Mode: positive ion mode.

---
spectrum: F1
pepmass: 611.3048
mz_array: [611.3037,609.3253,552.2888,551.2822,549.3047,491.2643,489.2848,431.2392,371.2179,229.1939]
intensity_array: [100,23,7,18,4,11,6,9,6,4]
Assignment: Best ion formula, uncertain: C29H48NaO12+. A better scan would help confirm this. Retention time: 356 s.
Peak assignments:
229.1939 = C17H25+
371.2179 = C21H32NaO4+
431.2392 = C23H36NaO6+
489.2848 = C28H41O7+
491.2643 = C27H39O8+
549.3047 = C28H46NaO9+ (CH2O3 lost)
551.2822 = C27H44NaO10+ (C2H4O2 lost)
611.3037 = precursor

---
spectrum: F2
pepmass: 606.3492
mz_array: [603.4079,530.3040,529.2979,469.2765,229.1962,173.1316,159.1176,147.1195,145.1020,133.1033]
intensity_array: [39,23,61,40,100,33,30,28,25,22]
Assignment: Best ion formula, uncertain: C29H52NO12+. A better scan would help confirm this. Retention time: 356 s.

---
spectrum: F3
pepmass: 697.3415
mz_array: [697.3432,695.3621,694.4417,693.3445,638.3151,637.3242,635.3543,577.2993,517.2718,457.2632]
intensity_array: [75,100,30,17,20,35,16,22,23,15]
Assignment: Best ion formula, uncertain: C33H54NaO14+. A better scan would help confirm this. Some main peaks are unassigned, so the spectrum may be mixed. Retention time: 356 s.

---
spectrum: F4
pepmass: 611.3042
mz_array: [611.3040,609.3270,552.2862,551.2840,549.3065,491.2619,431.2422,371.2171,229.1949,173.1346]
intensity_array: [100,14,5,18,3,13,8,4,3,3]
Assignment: Best ion formula, uncertain: C29H48NaO12+. A better scan would help confirm this. Retention time: 357 s.
Peak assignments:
229.1949 = C17H25+
371.2171 = C21H32NaO4+
431.2422 = C23H36NaO6+
611.3040 = precursor

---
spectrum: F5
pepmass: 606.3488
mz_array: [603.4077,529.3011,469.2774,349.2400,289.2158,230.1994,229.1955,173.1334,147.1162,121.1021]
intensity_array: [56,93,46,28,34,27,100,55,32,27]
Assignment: Best ion formula, uncertain: C29H52NO12+. A better scan would help confirm this. Retention time: 357 s.
Peak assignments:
147.1162 = C11H15+
229.1955 = C17H25+
289.2158 = C19H29O2+
469.2774 = C25H41O8+
529.3011 = C27H45O10+ (C2H7NO2 lost)

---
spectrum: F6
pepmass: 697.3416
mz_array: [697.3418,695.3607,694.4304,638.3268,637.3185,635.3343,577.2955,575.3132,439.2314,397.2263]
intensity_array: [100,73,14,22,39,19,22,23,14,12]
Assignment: Best ion formula, uncertain: C33H54NaO14+. A better scan would help confirm this. Retention time: 357 s.

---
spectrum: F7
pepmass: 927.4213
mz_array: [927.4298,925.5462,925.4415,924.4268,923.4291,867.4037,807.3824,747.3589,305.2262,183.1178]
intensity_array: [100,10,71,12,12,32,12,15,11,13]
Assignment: Mass differences fit C6H12O6 to 747.3589. Formula: undetermined. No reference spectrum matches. Retention time: 357 s.

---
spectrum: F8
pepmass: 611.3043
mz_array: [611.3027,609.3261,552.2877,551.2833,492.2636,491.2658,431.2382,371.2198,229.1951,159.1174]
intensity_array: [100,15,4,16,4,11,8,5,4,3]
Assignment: Best ion formula, uncertain: C29H48NaO12+. A better scan would help confirm this. Retention time: 358 s.
Peak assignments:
159.1174 = C12H15+
229.1951 = C17H25+
371.2198 = C21H32NaO4+
431.2382 = C23H36NaO6+
491.2658 = C27H39O8+
611.3027 = precursor

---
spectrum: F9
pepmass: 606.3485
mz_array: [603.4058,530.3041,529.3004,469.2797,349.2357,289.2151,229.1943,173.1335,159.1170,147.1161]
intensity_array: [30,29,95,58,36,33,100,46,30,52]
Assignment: Best ion formula, uncertain: C29H52NO12+. This ion alone may not settle the call. Retention time: 358 s.
Peak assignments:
147.1161 = C11H15+
159.1170 = C12H15+
229.1943 = C17H25+
289.2151 = C19H29O2+
349.2357 = C21H33O4+
469.2797 = C25H41O8+
529.3004 = C27H45O10+ (C2H7NO2 lost)

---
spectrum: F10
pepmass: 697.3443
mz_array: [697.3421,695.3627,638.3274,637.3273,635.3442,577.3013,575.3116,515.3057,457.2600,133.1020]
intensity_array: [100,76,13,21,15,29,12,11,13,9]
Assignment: Best ion formula, uncertain: C33H54NaO14+. A better scan would help confirm this. Retention time: 358 s.

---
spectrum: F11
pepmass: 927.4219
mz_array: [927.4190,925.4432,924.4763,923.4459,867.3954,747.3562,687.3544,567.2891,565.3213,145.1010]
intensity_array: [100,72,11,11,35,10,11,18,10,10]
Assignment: Mass differences fit C2H4O2 to 867.3954, C6H12O6 to 747.3562. By mass alone: 145.1010 C11H13+. Formula: undetermined. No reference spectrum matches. Retention time: 358 s.

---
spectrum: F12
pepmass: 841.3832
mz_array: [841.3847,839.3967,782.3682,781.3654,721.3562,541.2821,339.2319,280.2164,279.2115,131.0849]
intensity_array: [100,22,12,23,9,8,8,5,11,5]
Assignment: Best ion formula, uncertain: C41H54N8NaO10+. A better scan would help confirm this. Retention time: 358 s.
Peak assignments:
131.0849 = C10H11+
339.2319 = C23H31O2+
841.3847 = precursor

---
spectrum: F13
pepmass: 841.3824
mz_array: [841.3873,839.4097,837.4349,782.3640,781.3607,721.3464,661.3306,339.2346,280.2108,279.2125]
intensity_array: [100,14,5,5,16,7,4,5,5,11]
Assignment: Best ion formula, uncertain: C41H54N8NaO10+. A better scan would help confirm this. Retention time: 359 s.
Peak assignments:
279.2125 = C10H27N6O3+
781.3607 = C39H50N8NaO8+ (C2H4O2 lost)
841.3873 = precursor

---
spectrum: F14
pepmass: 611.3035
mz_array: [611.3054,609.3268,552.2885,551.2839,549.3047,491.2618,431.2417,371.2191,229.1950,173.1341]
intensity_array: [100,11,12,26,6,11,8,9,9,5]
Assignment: Best ion formula, uncertain: C29H48NaO12+. A better scan would help confirm this. Retention time: 359 s.
Peak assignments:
229.1950 = C17H25+
371.2191 = C21H32NaO4+
431.2417 = C23H36NaO6+
549.3047 = C28H46NaO9+ (CH2O3 lost)
611.3054 = precursor

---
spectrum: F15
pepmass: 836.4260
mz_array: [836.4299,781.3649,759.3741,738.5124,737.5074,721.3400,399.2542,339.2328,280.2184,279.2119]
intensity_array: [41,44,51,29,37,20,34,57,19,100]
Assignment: Best ion formula, uncertain: C39H66NO18+. This ion alone may not settle the call. Retention time: 359 s.
Peak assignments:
279.2119 = C21H27+
280.2184 = C21H28+•
339.2328 = C23H31O2+
721.3400 = C37H53O14+
759.3741 = C37H59O16+ (C2H7NO2 lost)
836.4299 = precursor

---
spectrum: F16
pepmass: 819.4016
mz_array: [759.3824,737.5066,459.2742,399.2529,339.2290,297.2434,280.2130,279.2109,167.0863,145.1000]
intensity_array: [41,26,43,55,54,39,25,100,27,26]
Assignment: Best ion formula, uncertain: C39H63O18+. Retention time: 360 s.
Peak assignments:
145.1000 = C11H13+
167.0863 = C13H11+
279.2109 = C21H27+
297.2434 = C18H33O3+
339.2290 = C23H31O2+
399.2529 = C25H35O4+
459.2742 = C27H39O6+
759.3824 = C37H59O16+ (C2H4O2 lost)

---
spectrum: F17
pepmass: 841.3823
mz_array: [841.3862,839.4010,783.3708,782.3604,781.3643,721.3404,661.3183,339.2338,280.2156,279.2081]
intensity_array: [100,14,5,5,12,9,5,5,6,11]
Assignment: Best ion formula, uncertain: C41H54N8NaO10+. A better scan would help confirm this. Retention time: 360 s.
Peak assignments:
782.3604 = C40H51N6NaO9+•
783.3708 = C40H52N6NaO9+ (CH2N2O lost)
841.3862 = precursor

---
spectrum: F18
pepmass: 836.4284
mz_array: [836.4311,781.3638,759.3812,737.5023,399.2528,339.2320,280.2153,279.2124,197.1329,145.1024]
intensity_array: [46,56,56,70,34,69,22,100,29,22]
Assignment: Best ion formula, uncertain: C39H66NO18+. This ion alone may not settle the call. Retention time: 360 s.

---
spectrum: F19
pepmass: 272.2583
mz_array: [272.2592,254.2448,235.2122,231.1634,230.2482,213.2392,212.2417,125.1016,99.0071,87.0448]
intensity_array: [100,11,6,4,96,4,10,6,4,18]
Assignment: Ion C16H34NO2+, likely [M+H]+ of C16H33NO2; structure open. A better scan would help confirm this. Retention time: 360 s.
Peak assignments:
87.0448 = C4H7O2+
230.2482 = C14H32NO+ (C2H2O lost)
272.2592 = precursor
Possible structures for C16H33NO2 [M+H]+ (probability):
0.06 CC(=O)NCCCCCCCCCCCCCCO (in silico)
0.04 CCCCCCCCCCCCC(CO)NC(C)=O (in silico)
0.90 something else

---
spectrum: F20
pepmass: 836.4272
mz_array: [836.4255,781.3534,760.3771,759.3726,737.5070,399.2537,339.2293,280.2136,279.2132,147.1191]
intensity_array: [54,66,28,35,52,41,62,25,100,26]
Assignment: Best ion formula, uncertain: C39H66NO18+. This ion alone may not settle the call. Retention time: 361 s.

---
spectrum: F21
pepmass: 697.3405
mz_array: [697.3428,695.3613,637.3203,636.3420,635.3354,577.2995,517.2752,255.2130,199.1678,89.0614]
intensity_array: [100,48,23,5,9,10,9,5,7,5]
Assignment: Best ion formula, uncertain: C33H54NaO14+. A better scan would help confirm this. Retention time: 362 s.

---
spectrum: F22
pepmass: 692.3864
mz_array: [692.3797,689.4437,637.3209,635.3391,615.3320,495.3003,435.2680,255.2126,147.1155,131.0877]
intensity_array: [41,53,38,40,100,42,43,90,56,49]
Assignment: Best ion formula, uncertain: C33H58NO14+. A better scan would help confirm this. Retention time: 362 s.

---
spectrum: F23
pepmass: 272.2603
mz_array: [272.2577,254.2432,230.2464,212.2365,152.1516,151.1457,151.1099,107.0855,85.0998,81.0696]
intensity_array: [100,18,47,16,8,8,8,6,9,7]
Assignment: Ion formula C16H34NO2+; adduct and structure open. A better scan would help confirm this. Retention time: 362 s.
Peak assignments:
81.0696 = C6H9+
107.0855 = C8H11+
212.2365 = C14H30N+ (C2H4O2 lost)
230.2464 = C14H32NO+ (C2H2O lost)
272.2577 = precursor

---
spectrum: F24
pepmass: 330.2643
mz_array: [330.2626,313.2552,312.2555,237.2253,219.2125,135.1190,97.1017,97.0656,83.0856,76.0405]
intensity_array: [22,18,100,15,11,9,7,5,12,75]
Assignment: Ion formula C18H36NO4+; adduct and structure open. A better scan would help confirm this. Retention time: 363 s.

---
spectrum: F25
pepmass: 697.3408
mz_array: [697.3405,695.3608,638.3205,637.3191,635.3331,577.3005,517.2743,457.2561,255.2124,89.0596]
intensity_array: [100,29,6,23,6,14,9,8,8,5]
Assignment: Best ion formula, uncertain: C33H54NaO14+. A better scan would help confirm this. Retention time: 363 s.
Peak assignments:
89.0596 = C4H9O2+
457.2561 = C25H38NaO6+
517.2743 = C27H42NaO8+
637.3191 = C31H50NaO12+ (C2H4O2 lost)
697.3405 = precursor

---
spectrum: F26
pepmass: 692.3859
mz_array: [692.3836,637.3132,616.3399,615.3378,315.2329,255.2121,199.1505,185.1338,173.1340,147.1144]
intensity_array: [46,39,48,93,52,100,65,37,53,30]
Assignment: Best ion formula, uncertain: C33H58NO14+. A better scan would help confirm this. Retention time: 363 s.

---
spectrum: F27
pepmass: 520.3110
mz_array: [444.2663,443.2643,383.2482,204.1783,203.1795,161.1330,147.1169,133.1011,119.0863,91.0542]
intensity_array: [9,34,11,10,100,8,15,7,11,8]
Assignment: Ion formula C25H46NO10+; adduct and structure open. A better scan would help confirm this. Retention time: 363 s.
Peak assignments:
91.0542 = C7H7+
119.0863 = C9H11+
147.1169 = C11H15+
161.1330 = C12H17+
203.1795 = C15H23+
443.2643 = C23H39O8+ (C2H7NO2 lost)

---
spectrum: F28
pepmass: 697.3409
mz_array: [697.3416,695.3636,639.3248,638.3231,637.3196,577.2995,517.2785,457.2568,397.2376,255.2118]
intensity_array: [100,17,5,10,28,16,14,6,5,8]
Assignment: Best ion formula, uncertain: C33H54NaO14+. A better scan would help confirm this. Retention time: 364 s.
Peak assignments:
255.2118 = C19H27+
457.2568 = C25H38NaO6+
517.2785 = C27H42NaO8+
697.3416 = precursor

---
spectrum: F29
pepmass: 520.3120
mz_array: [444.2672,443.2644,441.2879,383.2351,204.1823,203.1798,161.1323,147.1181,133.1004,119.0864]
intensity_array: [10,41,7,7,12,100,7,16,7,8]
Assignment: Ion formula C25H46NO10+; adduct and structure open. A better scan would help confirm this. Retention time: 364 s.
Peak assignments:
161.1323 = C12H17+
203.1798 = C15H23+
443.2644 = C23H39O8+ (C2H7NO2 lost)

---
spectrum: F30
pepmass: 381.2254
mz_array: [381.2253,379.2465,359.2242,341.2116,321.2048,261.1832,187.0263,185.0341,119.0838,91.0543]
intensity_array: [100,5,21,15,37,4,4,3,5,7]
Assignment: Best ion formula, uncertain: C19H34NaO6+. A better scan would help confirm this. Retention time: 364 s.
Peak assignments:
91.0543 = C7H7+
381.2253 = precursor

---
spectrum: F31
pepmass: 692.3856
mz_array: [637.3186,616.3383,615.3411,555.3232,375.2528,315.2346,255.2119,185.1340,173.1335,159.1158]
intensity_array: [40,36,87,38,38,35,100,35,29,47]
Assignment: Best ion formula, uncertain: C33H58NO14+. A better scan would help confirm this. Retention time: 364 s.

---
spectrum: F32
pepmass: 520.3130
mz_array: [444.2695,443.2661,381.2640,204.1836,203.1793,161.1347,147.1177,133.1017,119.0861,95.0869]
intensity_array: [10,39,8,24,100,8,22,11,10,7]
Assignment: Ion formula C25H46NO10+; adduct and structure open. A better scan would help confirm this. Retention time: 365 s.
Peak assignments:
119.0861 = C9H11+
203.1793 = C15H23+
381.2640 = C22H37O5+

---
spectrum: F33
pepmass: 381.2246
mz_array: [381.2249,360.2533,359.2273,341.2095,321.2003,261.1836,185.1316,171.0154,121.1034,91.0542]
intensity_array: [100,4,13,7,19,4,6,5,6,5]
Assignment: Best ion formula, uncertain: C19H34NaO6+. Retention time: 365 s.

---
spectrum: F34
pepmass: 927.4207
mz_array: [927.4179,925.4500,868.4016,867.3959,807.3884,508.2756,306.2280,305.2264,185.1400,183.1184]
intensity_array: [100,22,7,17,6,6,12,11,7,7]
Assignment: Mass differences fit C2H4O2 to 867.3959. Formula: undetermined. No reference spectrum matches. Retention time: 365 s.

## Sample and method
Species: Homo sapiens
Acquired on: maXis
Preparation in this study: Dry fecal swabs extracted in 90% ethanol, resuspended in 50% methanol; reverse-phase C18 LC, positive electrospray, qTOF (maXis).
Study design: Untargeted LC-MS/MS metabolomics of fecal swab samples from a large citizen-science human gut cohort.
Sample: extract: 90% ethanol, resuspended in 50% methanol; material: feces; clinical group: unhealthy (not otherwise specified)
Study: AmericanGut3K dataset
